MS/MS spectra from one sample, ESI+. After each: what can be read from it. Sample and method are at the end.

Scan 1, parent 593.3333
126.092 4 C7H12NO+
166.086 11 C9H12NO2+
180.102 4 C10H14NO2+
344.170 10
345.181 84 C19H25N2O4+
346.184 19
367.210 6
466.241 4
468.250 100 C26H34N3O5+
469.253 30
470.266 52 C26H36N3O5+
471.268 8
472.275 4
591.326 6
593.334 89 C33H45N4O6+ precursor
Assignment: [M+H]+ of C33H44N4O6; best candidate, uncertain: Urobilinogen, CCC1=C(C)C(Cc2[nH]c(Cc3[nH]c(CC4NC(=O)C(C)=C4CC)c(C)c3CCC(=O)O)c(CCC(=O)O)c2C)NC1=O. Likely class: Tetrapyrroles and derivatives. (p = 0.58). tR 249 s.
Candidates for C33H44N4O6 [M+H]+, with the chance of each: 0.58 Urobilinogen, CCC1=C(C)C(Cc2[nH]c(Cc3[nH]c(CC4NC(=O)C(C)=C4CC)c(C)c3CCC(=O)O)c(CCC(=O)O)c2C)NC1=O; 0.04 CCC=C(C)C(Cc1[nH]c(C=C2N=C(CC3NC(=O)C(C)=C3CC)C(C)=C2CCC(=O)O)c(CCC(=O)O)c1C)NC=O; 0.04 CCC1=C(C)C(Cc2[nH]c(Cc3[nH]c(CC4NC(=O)C(CC)=C4C)c(C)c3CCC(=O)O)c(CCC(=O)O)c2C)NC1=O; 0.34 none of these

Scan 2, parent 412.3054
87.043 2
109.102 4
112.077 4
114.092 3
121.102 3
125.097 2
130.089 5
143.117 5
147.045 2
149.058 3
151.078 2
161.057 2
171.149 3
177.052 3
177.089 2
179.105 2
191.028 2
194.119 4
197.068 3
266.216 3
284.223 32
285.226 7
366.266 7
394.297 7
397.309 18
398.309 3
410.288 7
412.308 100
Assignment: Composition C23H42NO5+; not identified further. A better scan would help confirm this. tR 251 s.

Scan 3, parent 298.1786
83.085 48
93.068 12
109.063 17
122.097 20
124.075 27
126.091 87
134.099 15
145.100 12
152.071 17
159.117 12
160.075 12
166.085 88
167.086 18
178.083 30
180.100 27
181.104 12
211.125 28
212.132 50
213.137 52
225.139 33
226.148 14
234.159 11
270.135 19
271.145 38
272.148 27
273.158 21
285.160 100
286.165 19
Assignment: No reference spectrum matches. No formula scored well. Small ions: 159.117 C12H15+, 126.091 C7H12NO+, 124.075 C7H10NO+, 83.085 C6H11+. tR 254 s.

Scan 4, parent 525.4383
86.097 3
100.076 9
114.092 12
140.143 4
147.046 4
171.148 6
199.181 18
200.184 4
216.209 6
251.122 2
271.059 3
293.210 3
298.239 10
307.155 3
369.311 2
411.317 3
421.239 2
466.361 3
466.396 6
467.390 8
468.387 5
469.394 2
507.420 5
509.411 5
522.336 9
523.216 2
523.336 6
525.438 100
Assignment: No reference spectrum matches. No formula scored well. Small ions: 140.143 C9H18N+, 100.076 C5H10NO+. tR 266 s.

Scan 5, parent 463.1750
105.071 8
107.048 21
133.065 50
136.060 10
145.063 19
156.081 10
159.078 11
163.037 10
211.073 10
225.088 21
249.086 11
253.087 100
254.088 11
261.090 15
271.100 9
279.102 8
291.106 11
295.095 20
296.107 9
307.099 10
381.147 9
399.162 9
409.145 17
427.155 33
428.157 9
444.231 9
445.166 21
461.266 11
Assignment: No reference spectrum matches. No formula scored well. Neutral losses: 2 H2O to 427.155. Small ions: 156.081 C11H10N+. tR 273 s.

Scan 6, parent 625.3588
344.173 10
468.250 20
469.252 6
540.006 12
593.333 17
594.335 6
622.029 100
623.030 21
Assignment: Composition C34H49N4O7+; not identified further. A better scan would help confirm this. Some main peaks are unassigned, so the spectrum may be mixed. tR 252 s.

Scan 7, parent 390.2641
101.060 3 C5H9O2+
244.207 2 C17H26N+
272.201 33 C18H26NO+
273.204 5
290.213 21
291.216 4
390.264 100 C23H36NO4+ precursor
Assignment: C23H36NO4+; most likely C23H35NO4 as [M+H]+. No structure assigned. (p = 0.80). tR 270 s.

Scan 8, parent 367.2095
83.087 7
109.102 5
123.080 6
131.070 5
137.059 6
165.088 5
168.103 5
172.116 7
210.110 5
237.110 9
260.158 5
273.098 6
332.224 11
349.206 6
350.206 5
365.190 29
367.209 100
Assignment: Ion formula probably C18H32NaO6+. tR 266 s.

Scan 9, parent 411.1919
117.033 5 C8H5O+
145.029 41 C9H5O2+
146.031 6
147.044 46 C9H7O2+ coumaroyl acylium
148.048 5
149.060 4 C9H9O2+
177.055 100 C10H9O3+ feruloyl acylium
178.060 8
235.142 7
265.156 6
Assignment: [M+H]+ of C23H26N2O5, probably COc1cc(C=CC(=O)NCCCCNC(=O)C=Cc2ccc(O)cc2)ccc1O. Likely class: Cinnamic acids and derivatives. (p = 0.71). tR 244 s.
Candidates for C23H26N2O5 [M+H]+, with the chance of each: 0.71 COc1cc(C=CC(=O)NCCCCNC(=O)C=Cc2ccc(O)cc2)ccc1O; 0.04 Coumaroyl feruloylputrescine, COc1cc(C=CC(=O)N(CCCCN)C(=O)C=Cc2ccc(O)cc2)ccc1O; 0.25 none of these

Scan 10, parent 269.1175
105.068 4
107.050 11
119.083 5
129.069 7 C10H9+
133.066 11
135.079 6
146.058 8
147.080 7 C10H11O+
161.059 5 C10H9O2+
162.067 14 C10H10O2+•
165.067 6
175.076 100 C11H11O2+ (C6H6O lost)
176.079 6
181.104 4
194.072 5
209.097 10
212.079 5
227.106 6
251.108 12
252.110 4
Assignment: C17H17O3+; most likely C17H16O3 as [M+H]+. No structure assigned. A better scan would help confirm this. (p = 0.70). tR 262 s.
Candidates for C17H18O4 [M+H-H2O]+, with the chance of each: 0.19 Diphenolic acid, CC(CCC(=O)O)(c1ccc(O)cc1)c1ccc(O)cc1; 0.81 none of these

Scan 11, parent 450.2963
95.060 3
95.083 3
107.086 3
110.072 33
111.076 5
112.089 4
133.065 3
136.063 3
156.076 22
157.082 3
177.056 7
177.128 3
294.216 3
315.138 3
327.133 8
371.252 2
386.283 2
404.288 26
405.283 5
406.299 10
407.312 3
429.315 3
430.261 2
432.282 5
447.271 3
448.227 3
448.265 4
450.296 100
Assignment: C24H40N3O5+; most likely C24H39N3O5 as [M+H]+. No structure assigned. tR 257 s.

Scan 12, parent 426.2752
122.096 11 C8H12N+
126.091 7 C7H12NO+
272.152 9
300.183 13 C18H24N2O2+•
301.191 100 C18H25N2O2+
302.194 20
426.275 42 C25H36N3O3+ precursor
Assignment: Ion formula probably C25H36N3O3+. (p = 0.69). tR 268 s.

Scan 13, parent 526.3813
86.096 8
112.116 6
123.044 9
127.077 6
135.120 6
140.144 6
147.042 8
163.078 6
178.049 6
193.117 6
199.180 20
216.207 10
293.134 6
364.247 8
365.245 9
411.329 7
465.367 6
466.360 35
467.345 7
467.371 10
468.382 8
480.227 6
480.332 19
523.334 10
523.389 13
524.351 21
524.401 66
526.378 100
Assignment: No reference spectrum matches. No formula scored well. Neutral losses: C2H4O2 to 466.360. Small ions: 140.144 C9H18N+, 123.044 C7H7O2+. tR 270 s.

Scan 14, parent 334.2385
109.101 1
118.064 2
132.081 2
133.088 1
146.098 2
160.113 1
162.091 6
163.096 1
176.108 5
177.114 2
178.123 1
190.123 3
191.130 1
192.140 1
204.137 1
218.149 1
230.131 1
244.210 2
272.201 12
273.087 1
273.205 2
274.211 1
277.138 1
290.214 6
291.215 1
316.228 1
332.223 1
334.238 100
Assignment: Composition C20H32NO3+; not identified further. A better scan would help confirm this. tR 257 s.

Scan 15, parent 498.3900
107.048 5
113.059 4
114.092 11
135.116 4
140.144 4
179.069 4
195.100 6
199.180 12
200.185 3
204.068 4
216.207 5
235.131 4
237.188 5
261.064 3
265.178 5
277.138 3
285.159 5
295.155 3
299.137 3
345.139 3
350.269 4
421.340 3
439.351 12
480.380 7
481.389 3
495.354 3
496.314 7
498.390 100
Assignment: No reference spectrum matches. No formula scored well. Neutral losses: H2O to 480.380. Small ions: 140.144 C9H18N+, 114.092 C6H12NO+. tR 264 s.

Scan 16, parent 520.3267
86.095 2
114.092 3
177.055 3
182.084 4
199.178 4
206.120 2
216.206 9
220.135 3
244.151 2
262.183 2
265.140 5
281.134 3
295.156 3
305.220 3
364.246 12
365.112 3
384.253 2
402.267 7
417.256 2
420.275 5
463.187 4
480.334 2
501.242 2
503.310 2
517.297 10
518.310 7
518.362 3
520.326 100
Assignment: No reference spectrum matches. No formula scored well. tR 269 s.

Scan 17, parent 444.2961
84.079 6
101.061 8
123.042 6
133.066 6
142.087 32 C7H12NO2+
143.089 6
145.029 30 C9H5O2+
145.103 8
146.032 9
160.097 100 C7H14NO3+
161.101 12
177.054 55 C10H9O3+
178.057 15
188.126 7
222.151 6
230.173 6
236.164 6 C14H22NO2+
258.171 61 C13H24NO4+
266.172 10
284.187 6
291.196 12
302.196 8 C15H28NO5+
403.085 7
426.286 40 C23H40NO6+ (H2O lost)
427.289 13
441.349 6
442.252 6
444.298 15 C23H42NO7+ precursor
Assignment: Composition C23H42NO7+; not identified further. A better scan would help confirm this. (p = 0.95). tR 248 s.

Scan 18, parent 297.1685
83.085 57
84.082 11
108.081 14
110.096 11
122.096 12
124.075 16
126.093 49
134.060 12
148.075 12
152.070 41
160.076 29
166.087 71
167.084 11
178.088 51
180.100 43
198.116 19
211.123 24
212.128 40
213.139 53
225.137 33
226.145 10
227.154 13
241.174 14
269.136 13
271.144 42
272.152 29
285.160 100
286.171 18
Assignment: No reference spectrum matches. No formula scored well. Neutral losses: C2H4 to 269.136. Small ions: 122.096 C8H12N+, 110.096 C7H12N+, 108.081 C7H10N+, 83.085 C6H11+. tR 253 s.

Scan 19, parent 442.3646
72.045 1 C3H6NO+
86.097 7 C5H12N+
112.075 3 C6H10NO+
114.091 14 C6H12NO+
115.095 2
118.085 1 C5H12NO2+
123.042 1
123.083 1
140.144 11 C9H18N+
160.096 2 C7H14NO3+
173.116 1 C9H17O3+
199.181 13 C11H23N2O+
200.184 1
212.165 2 C12H22NO2+
216.207 7 C11H26N3O+
226.181 3 C13H24NO2+
291.199 1
293.210 2
294.241 2
311.269 2 C18H35N2O2+
315.136 8
316.140 3
382.297 2
383.326 15 C22H43N2O3+ (C2H5NO lost)
384.327 2
422.257 2
428.310 2
442.364 100 C24H48N3O4+ precursor
Assignment: C24H48N3O4+; most likely C24H47N3O4 as [M+H]+. No structure assigned. A better scan would help confirm this. (p = 0.73). tR 257 s.

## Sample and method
Organism: Ceratotherium simum simum
Acquired on: maXis
Preparation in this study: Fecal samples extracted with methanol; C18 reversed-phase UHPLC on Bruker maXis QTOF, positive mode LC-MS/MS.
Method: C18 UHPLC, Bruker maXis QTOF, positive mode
Material: feces
Extract: methanol
Dataset: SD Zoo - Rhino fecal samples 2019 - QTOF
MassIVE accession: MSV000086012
